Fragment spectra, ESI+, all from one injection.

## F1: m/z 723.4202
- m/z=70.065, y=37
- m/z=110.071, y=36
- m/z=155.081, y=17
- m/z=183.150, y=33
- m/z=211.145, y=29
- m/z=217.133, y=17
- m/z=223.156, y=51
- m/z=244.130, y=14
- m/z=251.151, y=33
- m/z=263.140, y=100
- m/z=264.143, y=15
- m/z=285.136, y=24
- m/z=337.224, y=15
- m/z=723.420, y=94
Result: Likely formula C37H54N8O7 ([M+H]+, ion C37H55N8O7+). Estimated probability 0.93. Observed at 328 s.
Assigned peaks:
70.065: C4H8N+
110.071: C5H8N3+
155.081: C7H11N2O2+
211.145: C11H19N2O2+
217.133: C13H17N2O+
223.156: C13H21NO2+•
251.151: C12H19N4O2+
285.136: C17H19NO3+•
337.224: C19H31NO4+•
723.420: C37H55N8O7+ (precursor)

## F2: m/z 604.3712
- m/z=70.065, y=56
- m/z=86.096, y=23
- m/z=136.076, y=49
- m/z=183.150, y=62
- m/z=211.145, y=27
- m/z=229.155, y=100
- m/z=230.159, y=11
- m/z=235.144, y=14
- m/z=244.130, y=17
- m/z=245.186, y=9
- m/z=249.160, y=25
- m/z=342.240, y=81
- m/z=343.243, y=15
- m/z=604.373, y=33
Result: Tentative composition C31H50N5O7+. This ion alone may not settle the call. Estimated probability 0.77. Observed at 329 s.
Assigned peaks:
70.065: C4H8N+
86.096: C5H12N+
136.076: C8H10NO+
211.145: C11H19N2O2+
229.155: C11H21N2O3+
235.144: C13H19N2O2+
244.130: C10H18N3O4+
245.186: C12H25N2O3+
249.160: C14H21N2O2+
604.373: C31H50N5O7+ (precursor)

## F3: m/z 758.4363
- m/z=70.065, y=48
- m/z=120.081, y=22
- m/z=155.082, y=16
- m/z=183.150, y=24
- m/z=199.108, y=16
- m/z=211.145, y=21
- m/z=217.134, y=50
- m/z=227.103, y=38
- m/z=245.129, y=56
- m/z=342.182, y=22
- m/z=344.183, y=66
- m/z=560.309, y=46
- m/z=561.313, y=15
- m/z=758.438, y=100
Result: Small ions: 70.065 C4H8N+. Observed at 330 s.

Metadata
Sample origin: Burkholderia
MS platform: impact
Medium: LB
Genotype: hmgA variant
Extract: solid-phase extraction
Strain: Burkholderia cenocepacia K56-2
Project: Burkholderia trimethoprim LB
